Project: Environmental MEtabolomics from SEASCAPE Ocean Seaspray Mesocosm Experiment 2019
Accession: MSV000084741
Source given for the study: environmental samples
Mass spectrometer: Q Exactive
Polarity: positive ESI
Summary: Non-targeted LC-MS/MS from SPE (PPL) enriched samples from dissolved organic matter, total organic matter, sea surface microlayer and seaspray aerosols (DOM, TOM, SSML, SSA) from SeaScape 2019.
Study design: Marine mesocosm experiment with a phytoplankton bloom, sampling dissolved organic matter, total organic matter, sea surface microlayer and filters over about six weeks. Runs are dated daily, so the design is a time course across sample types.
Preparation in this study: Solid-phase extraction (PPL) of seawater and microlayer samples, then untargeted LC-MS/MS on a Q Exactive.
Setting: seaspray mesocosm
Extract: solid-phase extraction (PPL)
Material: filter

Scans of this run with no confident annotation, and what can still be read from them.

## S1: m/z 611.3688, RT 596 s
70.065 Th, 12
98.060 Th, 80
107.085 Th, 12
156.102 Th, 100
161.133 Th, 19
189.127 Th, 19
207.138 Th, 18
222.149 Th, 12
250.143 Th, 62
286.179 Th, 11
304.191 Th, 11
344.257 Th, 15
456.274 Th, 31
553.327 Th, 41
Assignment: Best ion formula, uncertain: C35H51N2O7+. (p = 0.62).
Assigned peaks: 70.065 C4H8N+; 98.060 C5H8NO+; 107.085 C8H11+; 156.102 C8H14NO2+; 161.133 C12H17+; 189.127 C13H17O+; 207.138 C13H19O2+; 222.149 C13H20NO2+; 250.143 C14H20NO3+; 286.179 C18H24NO2+; 344.257 C22H34NO2+; 456.274 C27H38NO5+ (C8H13NO2 lost); 553.327 C32H45N2O6+ (C3H6O lost)

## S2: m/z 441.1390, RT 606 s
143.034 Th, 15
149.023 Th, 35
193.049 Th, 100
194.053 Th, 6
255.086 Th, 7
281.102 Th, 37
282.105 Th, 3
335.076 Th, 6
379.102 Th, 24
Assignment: Ion C20H25O11+, likely [M+H]+ of C20H24O11; structure open. (p = 0.89).
Assigned peaks: 143.034 C6H7O4+; 149.023 C8H5O3+; 193.049 C10H9O4+; 255.086 C12H15O6+ (C8H10O5 lost); 281.102 C14H17O6+ (C6H8O5 lost); 335.076 C16H15O8+ (C4H10O3 lost); 379.102 C18H19O9+ (C2H6O2 lost)

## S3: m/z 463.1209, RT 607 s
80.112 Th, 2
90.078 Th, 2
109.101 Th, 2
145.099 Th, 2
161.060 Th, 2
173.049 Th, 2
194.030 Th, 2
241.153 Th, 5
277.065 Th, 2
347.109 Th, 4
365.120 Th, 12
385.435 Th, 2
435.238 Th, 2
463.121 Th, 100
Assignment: Ion C20H24NaO11+, likely [M+Na]+ of C20H24O11; structure open. Another ion of the same compound would help confirm this. (p = 0.83).
Assigned peaks: 109.101 C8H13+; 161.060 C10H9O2+; 347.109 C16H20NaO7+ (C4H4O4 lost); 365.120 C16H22NaO8+ (C4H2O3 lost); 463.121 precursor

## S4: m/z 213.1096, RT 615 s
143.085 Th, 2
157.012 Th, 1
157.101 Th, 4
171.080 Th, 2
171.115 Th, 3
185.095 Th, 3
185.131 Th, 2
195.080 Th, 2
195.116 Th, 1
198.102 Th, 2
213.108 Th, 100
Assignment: Composition C9H18NaO4+; not identified further. Another ion of the same compound would help confirm this.

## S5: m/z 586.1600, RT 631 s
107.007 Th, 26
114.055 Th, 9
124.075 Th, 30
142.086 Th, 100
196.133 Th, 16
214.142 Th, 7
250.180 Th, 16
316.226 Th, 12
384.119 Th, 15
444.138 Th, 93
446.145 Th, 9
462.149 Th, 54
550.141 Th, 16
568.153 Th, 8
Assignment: Small ions: 142.086 C7H12NO2+, 124.075 C7H10NO+, 114.055 C5H8NO2+. No confident formula. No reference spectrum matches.

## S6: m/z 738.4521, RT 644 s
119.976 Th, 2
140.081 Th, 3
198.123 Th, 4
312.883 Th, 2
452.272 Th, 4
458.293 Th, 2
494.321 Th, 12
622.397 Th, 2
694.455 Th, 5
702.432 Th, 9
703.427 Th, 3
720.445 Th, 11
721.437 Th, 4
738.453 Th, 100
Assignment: Neutral losses: 2 H2O to 702.432. Small ions: 140.081 C6H10N3O+. No confident formula. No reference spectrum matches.

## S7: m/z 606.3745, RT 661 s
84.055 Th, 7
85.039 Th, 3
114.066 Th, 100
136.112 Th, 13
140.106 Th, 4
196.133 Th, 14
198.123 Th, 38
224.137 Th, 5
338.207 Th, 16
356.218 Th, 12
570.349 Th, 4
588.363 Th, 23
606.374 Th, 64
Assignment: Best ion formula, uncertain: C32H52N3O8+. (p = 0.64).
Assigned peaks: 84.055 C3H6N3+; 114.066 C4H8N3O+; 136.112 C9H14N+; 196.133 C11H18NO2+; 198.123 C9H16N3O2+; 338.207 C17H28N3O4+; 356.218 C17H30N3O5+; 588.363 C32H50N3O7+ (H2O lost); 606.374 precursor

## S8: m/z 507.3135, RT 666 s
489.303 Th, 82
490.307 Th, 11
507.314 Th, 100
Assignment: Best ion formula, uncertain: C23H48NaO10+. Another ion of the same compound would help confirm this. (p = 0.70).
Assigned peaks: 489.303 C23H46NaO9+ (H2O lost); 507.314 precursor

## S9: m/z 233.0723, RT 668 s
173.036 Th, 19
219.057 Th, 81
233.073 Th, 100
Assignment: [M+H]+ of C13H13O2P, probably [methoxy(phenyl)phosphoryl]benzene, COP(=O)(c1ccccc1)c1ccccc1. (p = 0.71).
Assigned peaks: 219.057 C12H12O2P+ (CH2 lost); 233.073 precursor
Structure candidates for C13H13O2P [M+H]+, most likely first: 0.71 [methoxy(phenyl)phosphoryl]benzene, COP(=O)(c1ccccc1)c1ccccc1; 0.29 none of these

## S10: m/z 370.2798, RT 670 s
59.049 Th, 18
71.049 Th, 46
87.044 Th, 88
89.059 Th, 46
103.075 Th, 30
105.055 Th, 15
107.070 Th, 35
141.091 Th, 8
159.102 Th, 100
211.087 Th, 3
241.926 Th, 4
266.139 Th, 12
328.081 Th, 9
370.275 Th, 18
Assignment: Ion C17H40NO7+, likely [M+NH4]+ of C17H36O7; structure open. (p = 0.78).
Assigned peaks: 59.049 C3H7O+; 71.049 C4H7O+; 87.044 C4H7O2+; 89.059 C4H9O2+; 103.075 C5H11O2+; 105.055 C4H9O3+; 107.070 C4H11O3+; 141.091 C8H13O2+; 159.102 C8H15O3+

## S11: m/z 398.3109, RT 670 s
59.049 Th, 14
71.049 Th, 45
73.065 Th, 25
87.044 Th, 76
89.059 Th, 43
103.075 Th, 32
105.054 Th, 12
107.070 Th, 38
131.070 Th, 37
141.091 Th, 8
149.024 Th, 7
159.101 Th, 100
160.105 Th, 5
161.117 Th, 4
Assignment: Best ion formula, uncertain: C19H44NO7+. (p = 0.69).
Assigned peaks: 59.049 C3H7O+; 71.049 C4H7O+; 73.065 C4H9O+; 87.044 C4H7O2+; 89.059 C4H9O2+; 103.075 C5H11O2+; 105.054 C4H9O3+; 107.070 C4H11O3+; 131.070 C6H11O3+; 141.091 C8H13O2+; 159.101 C8H15O3+

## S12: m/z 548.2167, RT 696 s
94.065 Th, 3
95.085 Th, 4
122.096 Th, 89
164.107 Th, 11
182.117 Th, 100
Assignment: Ranked ion formulas (unconfirmed): C24H40NO9P2+ (score 0.53, explains 100%); C20H38NO16+ (score 0.31, explains 100%). If right, neutral C24H39NO9P2, [M+H]+. Assuming C24H40NO9P2+: peaks explained: 182.117 C10H16NO2+, 164.107 C10H14NO+, 122.096 C8H12N+, 95.085 C7H11+. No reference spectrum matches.

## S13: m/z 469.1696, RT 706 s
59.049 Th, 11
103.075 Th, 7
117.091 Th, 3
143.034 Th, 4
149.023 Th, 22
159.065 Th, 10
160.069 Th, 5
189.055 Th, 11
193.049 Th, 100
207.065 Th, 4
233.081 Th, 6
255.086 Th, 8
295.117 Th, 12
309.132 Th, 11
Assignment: Ion C22H29O11+, likely [M+H]+ of C22H28O11; structure open. (p = 0.81).
Assigned peaks: 59.049 C3H7O+; 103.075 C5H11O2+; 149.023 C8H5O3+; 159.065 C7H11O4+; 189.055 C11H9O3+; 193.049 C10H9O4+; 233.081 C13H13O4+; 255.086 C12H15O6+; 295.117 C15H19O6+ (C7H10O5 lost); 309.132 C16H21O6+ (C6H8O5 lost)

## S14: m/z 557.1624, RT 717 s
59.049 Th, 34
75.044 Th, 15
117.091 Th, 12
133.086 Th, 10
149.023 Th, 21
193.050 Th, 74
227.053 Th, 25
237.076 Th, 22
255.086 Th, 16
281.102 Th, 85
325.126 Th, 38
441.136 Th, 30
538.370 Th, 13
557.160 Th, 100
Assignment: Best ion formula, uncertain: C26H30NaO12+. (p = 0.53).
Assigned peaks: 59.049 C3H7O+; 75.044 C3H7O2+; 117.091 C6H13O2+; 133.086 C6H13O3+; 149.023 C8H5O3+; 193.050 C10H9O4+; 227.053 C8H12NaO6+; 237.076 C12H13O5+; 255.086 C12H15O6+; 281.102 C14H17O6+; 325.126 C14H22NaO7+; 441.136 C18H26NaO11+ (C8H4O lost); 557.160 precursor

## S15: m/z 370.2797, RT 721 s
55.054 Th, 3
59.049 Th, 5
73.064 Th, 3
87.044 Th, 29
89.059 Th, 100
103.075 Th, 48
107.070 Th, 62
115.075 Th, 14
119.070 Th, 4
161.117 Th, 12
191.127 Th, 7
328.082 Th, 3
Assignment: Ion C17H40NO7+, likely [M+NH4]+ of C17H36O7; structure open. Class: Organooxygen compounds. (p = 0.85).
Assigned peaks: 59.049 C3H7O+; 87.044 C4H7O2+; 89.059 C4H9O2+; 103.075 C5H11O2+; 107.070 C4H11O3+; 115.075 C6H11O2+; 161.117 C8H17O3+; 191.127 C9H19O4+ (C8H21NO3 lost)

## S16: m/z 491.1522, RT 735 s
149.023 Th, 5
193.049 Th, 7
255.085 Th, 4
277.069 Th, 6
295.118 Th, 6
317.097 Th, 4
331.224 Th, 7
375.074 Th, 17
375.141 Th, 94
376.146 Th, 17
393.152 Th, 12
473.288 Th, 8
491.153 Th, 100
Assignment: Ion C22H28NaO11+, likely [M+Na]+ of C22H28O11; structure open. (p = 0.78).
Assigned peaks: 149.023 C8H5O3+; 193.049 C10H9O4+; 295.118 C15H19O6+ (C7H9NaO5 lost); 375.141 C18H24NaO7+ (C4H4O4 lost); 393.152 C18H26NaO8+ (C4H2O3 lost); 491.153 precursor

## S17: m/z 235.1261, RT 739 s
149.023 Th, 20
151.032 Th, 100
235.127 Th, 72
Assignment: Ion C13H19N2S+, likely [M+H]+ of C13H18N2S; structure open. (p = 0.89).
Assigned peaks: 151.032 C7H7N2S+ (C6H12 lost); 235.127 precursor

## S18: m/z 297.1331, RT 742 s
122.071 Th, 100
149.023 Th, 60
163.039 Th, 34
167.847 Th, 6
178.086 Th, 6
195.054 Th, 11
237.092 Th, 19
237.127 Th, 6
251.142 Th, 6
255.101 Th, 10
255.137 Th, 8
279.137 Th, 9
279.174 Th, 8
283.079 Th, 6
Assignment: Best ion formula, uncertain: C15H21O6+. A better scan would help confirm this.

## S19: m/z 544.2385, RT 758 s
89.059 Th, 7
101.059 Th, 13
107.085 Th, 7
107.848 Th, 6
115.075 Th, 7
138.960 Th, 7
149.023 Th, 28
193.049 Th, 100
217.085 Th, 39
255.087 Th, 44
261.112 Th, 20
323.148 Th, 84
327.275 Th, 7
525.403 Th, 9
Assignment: Ion C25H38NO12+, likely [M+NH4]+ of C25H34O12; structure open. (p = 0.82).
Assigned peaks: 89.059 C4H9O2+; 101.059 C5H9O2+; 107.085 C8H11+; 115.075 C6H11O2+; 149.023 C8H5O3+; 193.049 C10H9O4+; 217.085 C13H13O3+; 255.087 C12H15O6+; 261.112 C15H17O4+; 323.148 C17H23O6+

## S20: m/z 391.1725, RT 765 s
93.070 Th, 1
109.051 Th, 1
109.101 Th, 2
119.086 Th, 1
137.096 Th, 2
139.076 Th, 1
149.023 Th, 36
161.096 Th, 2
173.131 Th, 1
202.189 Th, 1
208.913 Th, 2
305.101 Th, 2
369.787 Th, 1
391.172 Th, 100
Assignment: Best ion formula, uncertain: C19H28NaO7+. (p = 0.57).
Assigned peaks: 109.101 C8H13+; 137.096 C9H13O+; 149.023 C8H5O3+; 161.096 C11H13O+; 391.172 precursor

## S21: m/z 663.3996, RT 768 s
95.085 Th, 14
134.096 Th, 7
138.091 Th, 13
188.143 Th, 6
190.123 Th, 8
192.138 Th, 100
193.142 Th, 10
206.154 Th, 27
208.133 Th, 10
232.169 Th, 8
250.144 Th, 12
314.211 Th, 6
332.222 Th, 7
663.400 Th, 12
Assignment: Small ions: 138.091 C8H12NO+, 134.096 C9H12N+, 95.085 C7H11+. Ranked ion formulas (unconfirmed): C39H55N2O7+ (score 0.28, explains 95%). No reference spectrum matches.

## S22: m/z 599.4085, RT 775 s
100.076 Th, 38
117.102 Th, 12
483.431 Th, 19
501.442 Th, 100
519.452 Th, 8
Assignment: Ion C32H59N2O6S+, likely [M+H]+ of C32H58N2O6S; structure open. Class: Steroids and steroid derivatives. (p = 0.82).
Assigned peaks: 100.076 C5H10NO+; 117.102 C5H13N2O+; 501.442 C32H57N2O2+ (H2O4S lost); 519.452 C32H59N2O3+ (SO3 lost)
Structure candidates for C32H58N2O6S [M+H]+, most likely first: 0.14 CC(=O)NCCCNC1CCC2(C)C(C1)CC(O)C1C2CCC2(C)C(C(C)CCC(OS(=O)(=O)O)C(C)C)CCC12 (in silico); 0.86 none of these

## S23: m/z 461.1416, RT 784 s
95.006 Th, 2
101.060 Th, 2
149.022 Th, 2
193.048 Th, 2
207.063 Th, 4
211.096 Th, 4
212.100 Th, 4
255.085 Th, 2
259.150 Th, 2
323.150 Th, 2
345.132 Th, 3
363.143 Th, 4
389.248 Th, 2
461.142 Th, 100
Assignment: Ion C21H26NaO10+, likely [M+Na]+ of C21H26O10; structure open. (p = 0.75).
Assigned peaks: 101.060 C5H9O2+; 193.048 C10H9O4+; 207.063 C9H12NaO4+; 211.096 C11H15O4+; 345.132 C19H21O6+ (C2H5NaO4 lost); 363.143 C19H23O7+ (C2H3NaO3 lost); 461.142 precursor
Structure candidates for C21H26O10 [M+Na]+, most likely first: 0.10 C=C(C)C(=O)OCC(COC(=O)C=CC(=O)O)(COC(=O)C(=C)C)COC(=O)C(=C)C; 0.90 none of these

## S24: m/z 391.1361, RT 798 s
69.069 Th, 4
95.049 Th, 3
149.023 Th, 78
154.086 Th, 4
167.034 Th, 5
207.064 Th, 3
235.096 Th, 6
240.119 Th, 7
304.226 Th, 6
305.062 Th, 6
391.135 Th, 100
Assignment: Best ion formula, uncertain: C18H24NaO8+. A better scan would help confirm this. (p = 0.87).
Assigned peaks: 69.069 C5H9+; 95.049 C6H7O+; 149.023 C8H5O3+; 167.034 C8H7O4+; 235.096 C13H15O4+ (C5H9NaO4 lost); 305.062 C13H14NaO7+ (C5H10O lost); 391.135 precursor

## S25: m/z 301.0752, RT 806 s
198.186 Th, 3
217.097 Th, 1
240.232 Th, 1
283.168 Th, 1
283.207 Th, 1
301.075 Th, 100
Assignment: Best ion formula, uncertain: C14H13N4O2S+.

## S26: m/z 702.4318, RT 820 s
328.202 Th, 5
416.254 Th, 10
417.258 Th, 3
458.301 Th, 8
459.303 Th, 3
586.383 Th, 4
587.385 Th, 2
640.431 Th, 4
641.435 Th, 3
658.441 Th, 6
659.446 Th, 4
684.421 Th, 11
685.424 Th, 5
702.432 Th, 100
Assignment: Best ion formula, uncertain: C38H60N3O9+. (p = 0.53).
Assigned peaks: 328.202 C19H26N3O2+; 416.254 C23H34N3O4+; 458.301 C26H40N3O4+; 586.383 C33H52N3O6+ (C5H8O3 lost); 587.385 C37H51N2O4+ (CH9NO5 lost); 640.431 C37H58N3O6+ (CH2O3 lost); 658.441 C37H60N3O7+ (CO2 lost); 684.421 C38H58N3O8+ (H2O lost); 702.432 precursor

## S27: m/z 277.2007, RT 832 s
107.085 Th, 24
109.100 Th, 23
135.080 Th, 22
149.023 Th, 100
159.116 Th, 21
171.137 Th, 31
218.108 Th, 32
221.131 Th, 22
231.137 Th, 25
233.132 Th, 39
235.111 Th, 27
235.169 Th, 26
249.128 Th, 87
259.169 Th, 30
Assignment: Best ion formula, uncertain: C14H29O5+. This spectrum alone may not be enough to confirm it.

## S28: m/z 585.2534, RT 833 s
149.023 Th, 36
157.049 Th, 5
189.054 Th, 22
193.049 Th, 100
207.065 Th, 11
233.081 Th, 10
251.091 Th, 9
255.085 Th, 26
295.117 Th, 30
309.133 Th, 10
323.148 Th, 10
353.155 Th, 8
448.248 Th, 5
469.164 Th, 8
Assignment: Ion C28H41O13+, likely [M+H]+ of C28H40O13; structure open. Another ion of the same compound would help confirm this. (p = 0.71).
Assigned peaks: 149.023 C8H5O3+; 157.049 C7H9O4+; 189.054 C11H9O3+; 193.049 C10H9O4+; 207.065 C11H11O4+; 233.081 C13H13O4+; 251.091 C13H15O5+; 295.117 C15H19O6+; 309.133 C16H21O6+; 323.148 C17H23O6+

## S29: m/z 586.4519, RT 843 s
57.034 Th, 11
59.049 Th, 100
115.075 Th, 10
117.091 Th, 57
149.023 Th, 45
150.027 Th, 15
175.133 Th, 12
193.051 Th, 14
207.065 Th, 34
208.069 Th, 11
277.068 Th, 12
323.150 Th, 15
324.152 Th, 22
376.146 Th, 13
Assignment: Ion C29H64NO10+, likely [M+NH4]+ of C29H60O10; structure open. Class: Organooxygen compounds. (p = 0.82).
Assigned peaks: 57.034 C3H5O+; 59.049 C3H7O+; 115.075 C6H11O2+; 117.091 C6H13O2+; 149.023 C8H5O3+; 175.133 C9H19O3+; 207.065 C11H11O4+
Structure candidates for C29H60O10 [M+NH4]+, most likely first: 0.34 CCOC(C)COC(C)COC(C)COC(C)COC(C)COC(C)COC(C)COC(C)COC(C)CO; 0.21 CCOCC(C)OCC(C)OCC(C)OCC(C)OCC(C)OCC(C)OCC(C)OCC(C)OCC(C)O; 0.45 none of these
